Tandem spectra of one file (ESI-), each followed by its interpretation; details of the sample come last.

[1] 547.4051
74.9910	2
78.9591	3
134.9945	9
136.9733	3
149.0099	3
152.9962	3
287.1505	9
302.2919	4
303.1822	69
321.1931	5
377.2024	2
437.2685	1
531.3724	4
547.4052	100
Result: Ranked ion formulas (unconfirmed): C30H59O6S- (48% of fragment height). Retention 15.2 min. CE 40.

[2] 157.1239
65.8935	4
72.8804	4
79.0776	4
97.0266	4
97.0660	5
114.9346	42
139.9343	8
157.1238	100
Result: Tentative composition C9H17O2-. Retention 15.2 min. CE 40.

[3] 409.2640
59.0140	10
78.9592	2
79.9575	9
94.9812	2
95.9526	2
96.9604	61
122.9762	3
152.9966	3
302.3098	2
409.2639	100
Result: Tentatively 2-(2-hexadecoxyethoxy)ethyl hydrogen sulfate, CCCCCCCCCCCCCCCCOCCOCCOS(=O)(=O)O or a related isomer (C20H42O6S, [M-H]-). Likely class: Organic sulfuric acids and derivatives. Retention 15.2 min. CE 40.
Peak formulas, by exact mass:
  m/z 409.2639 C20H41O6S- (precursor)
  m/z 122.9762 C2H3O4S-
  m/z 96.9604 HO4S-
  m/z 59.0140 C2H3O2-
Structure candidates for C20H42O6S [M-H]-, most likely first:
  2-(2-hexadecoxyethoxy)ethyl hydrogen sulfate, CCCCCCCCCCCCCCCCOCCOCCOS(=O)(=O)O, p=0.68
  something else, p=0.32

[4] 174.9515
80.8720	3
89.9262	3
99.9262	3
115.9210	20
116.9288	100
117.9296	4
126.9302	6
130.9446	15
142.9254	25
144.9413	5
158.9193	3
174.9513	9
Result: Reads as inorganic or metal-containing ion. Retention 15.2 min. CE 40.

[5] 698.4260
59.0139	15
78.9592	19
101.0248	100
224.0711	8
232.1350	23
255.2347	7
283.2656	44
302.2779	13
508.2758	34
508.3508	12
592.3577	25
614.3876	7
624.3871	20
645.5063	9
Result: Not annotated. Retention 15.2 min. CE 40.

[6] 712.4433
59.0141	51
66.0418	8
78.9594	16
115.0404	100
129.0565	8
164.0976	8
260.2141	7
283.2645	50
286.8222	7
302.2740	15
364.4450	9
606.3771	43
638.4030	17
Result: No confident match or formula. Retention 15.2 min. CE 40.

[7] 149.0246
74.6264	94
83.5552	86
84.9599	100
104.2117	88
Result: Tentative composition C8H5O3-. A better scan would help confirm this. Much of the strong signal is not assigned to this ion. Retention 15.2 min. CE 40.

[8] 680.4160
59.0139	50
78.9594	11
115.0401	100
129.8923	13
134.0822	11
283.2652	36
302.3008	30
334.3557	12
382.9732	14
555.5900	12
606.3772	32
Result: Tentatively the lipid PC 23:1;O (C31H60NO9P, [M+CH3COO]-). This ion alone may not settle the call. Retention 15.2 min. CE 40.
Peak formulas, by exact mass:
  m/z 283.2652 C18H35O2-
  m/z 134.0822 C5H12NO3-
  m/z 115.0401 C5H7O3-
  m/z 78.9594 O3P-
  m/z 59.0139 C2H3O2-

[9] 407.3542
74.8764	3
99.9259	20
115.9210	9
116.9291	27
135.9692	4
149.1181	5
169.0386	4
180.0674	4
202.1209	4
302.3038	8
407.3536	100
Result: Tentative composition C26H47O3-. Retention 15.2 min. CE 40.

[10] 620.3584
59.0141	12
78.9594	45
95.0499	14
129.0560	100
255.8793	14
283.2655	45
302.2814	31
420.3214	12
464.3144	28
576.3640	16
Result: Tentative composition C30H55NO10P-. This ion alone may not settle the call. Retention 15.2 min. CE 40.
Peak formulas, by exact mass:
  m/z 464.3144 C27H44O6-•
  m/z 283.2655 C18H35O2-
  m/z 129.0560 C6H9O3-
  m/z 95.0499 C6H7O-
  m/z 78.9594 O3P-
  m/z 59.0141 C2H3O2-

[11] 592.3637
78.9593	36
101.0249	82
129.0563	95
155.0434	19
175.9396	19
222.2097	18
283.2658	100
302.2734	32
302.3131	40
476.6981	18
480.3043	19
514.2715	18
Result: Tentatively the lipid PE 24:1;O (C29H56NO9P, [M-H]-). Retention 15.2 min. CE 40.
Peak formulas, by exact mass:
  m/z 514.2715 C26H43O8P-•
  m/z 283.2658 C18H35O2-
  m/z 129.0563 C6H9O3-
  m/z 101.0249 C4H5O3-
  m/z 78.9593 O3P-

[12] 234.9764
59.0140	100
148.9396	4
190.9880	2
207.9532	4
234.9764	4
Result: Ranked ion formulas (unconfirmed): C6H4ClN2O6- (66% of fragment height). Retention 15.2 min. CE 40.

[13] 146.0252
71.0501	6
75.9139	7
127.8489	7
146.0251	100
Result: Likely formula C8H5NO2 ([M-H]-, ion C8H4NO2-). Retention 15.2 min. CE 40.

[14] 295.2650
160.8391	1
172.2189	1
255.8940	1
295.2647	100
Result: The ion is C19H35O2-. Retention 15.2 min. CE 40.

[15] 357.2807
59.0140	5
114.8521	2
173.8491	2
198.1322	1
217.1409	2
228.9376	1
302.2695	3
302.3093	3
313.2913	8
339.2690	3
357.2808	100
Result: Tentatively the lipid FA 24:5 (C24H38O2, [M-H]-). Retention 15.2 min. CE 40.

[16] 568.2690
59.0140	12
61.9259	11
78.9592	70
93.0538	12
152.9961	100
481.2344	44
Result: Probably LPS 22:6, C28H44NO9P, as [M-H]-. Retention 15.3 min. CE 40.
Peak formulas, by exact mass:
  m/z 152.9961 C3H6O5P-
  m/z 78.9592 O3P-
  m/z 59.0140 C2H3O2-

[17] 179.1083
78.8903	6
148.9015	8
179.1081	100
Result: The ion is C11H15O2-. A better scan would help confirm this. Retention 15.3 min. CE 40.

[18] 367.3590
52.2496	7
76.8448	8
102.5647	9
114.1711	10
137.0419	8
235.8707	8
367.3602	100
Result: Tentative composition C24H47O2-. A better scan would help confirm this. Retention 15.3 min. CE 40.

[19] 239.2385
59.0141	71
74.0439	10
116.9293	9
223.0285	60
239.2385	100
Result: Tentative composition C16H31O-. This ion alone may not settle the call. Much of the strong signal is not assigned to this ion. The spectrum may be mixed. Retention 15.3 min. CE 40.

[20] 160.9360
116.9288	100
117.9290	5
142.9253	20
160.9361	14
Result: Reads as inorganic or metal-containing ion. Retention 15.3 min. CE 40.

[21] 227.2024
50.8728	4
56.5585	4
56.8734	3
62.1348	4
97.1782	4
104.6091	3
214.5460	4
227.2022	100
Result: The ion is C14H27O2-. A better scan would help confirm this. Retention 15.3 min. CE 40.

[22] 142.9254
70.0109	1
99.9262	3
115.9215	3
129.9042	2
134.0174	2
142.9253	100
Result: Reads as inorganic or metal-containing ion. Retention 15.3 min. CE 40.

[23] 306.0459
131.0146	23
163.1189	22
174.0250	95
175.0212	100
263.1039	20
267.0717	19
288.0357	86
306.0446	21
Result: Precursor loses H2O to 288.0357. Ranked ion formulas (unconfirmed): C14H10ClFN3O2- (72% of fragment height). Retention 15.3 min. CE 40.

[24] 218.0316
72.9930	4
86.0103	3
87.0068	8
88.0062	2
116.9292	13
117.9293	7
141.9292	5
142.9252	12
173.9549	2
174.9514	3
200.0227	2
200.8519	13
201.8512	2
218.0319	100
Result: Reads as inorganic or metal-containing ion. A better scan would help confirm this. Retention 15.3 min. CE 40.

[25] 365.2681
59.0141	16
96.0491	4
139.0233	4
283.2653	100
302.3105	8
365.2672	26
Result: Ranked ion formulas (unconfirmed): C20H36F3O2- (68% of fragment height). Retention 15.3 min. CE 40.

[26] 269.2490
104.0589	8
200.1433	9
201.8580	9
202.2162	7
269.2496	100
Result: Tentative composition C17H33O2-. Retention 15.3 min. CE 40.

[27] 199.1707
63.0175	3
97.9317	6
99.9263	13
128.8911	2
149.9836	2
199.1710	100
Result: The ion is C12H23O2-. Retention 15.3 min. CE 40.

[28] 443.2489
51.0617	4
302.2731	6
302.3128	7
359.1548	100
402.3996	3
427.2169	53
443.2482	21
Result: Ranked ion formulas (unconfirmed): C26H36ClN2O2- (76% of fragment height); C23H39O6S- (66% of fragment height). Retention 15.4 min. CE 40.

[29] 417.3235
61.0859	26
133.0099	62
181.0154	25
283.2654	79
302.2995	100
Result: Tentative composition C23H45O6-. A better scan would help confirm this. Retention 15.4 min. CE 40.
Peak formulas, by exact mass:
  m/z 302.2995 C22H38-•
  m/z 283.2654 C18H35O2-

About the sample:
Organism: Mus musculus
Acquired on: Thermo Q Exactive HF hybrid Orbitrap
Preparation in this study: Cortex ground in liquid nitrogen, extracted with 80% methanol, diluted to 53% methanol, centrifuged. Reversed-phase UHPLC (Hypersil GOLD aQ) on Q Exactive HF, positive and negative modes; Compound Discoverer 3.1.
Genotype: FMR1 knockout
Material: anterior cingulate cortex
Sample: chromatography: Reversed phase; Thermo Hypersil GOLD aQ (100 x 2.1mm,1.9um)
Title: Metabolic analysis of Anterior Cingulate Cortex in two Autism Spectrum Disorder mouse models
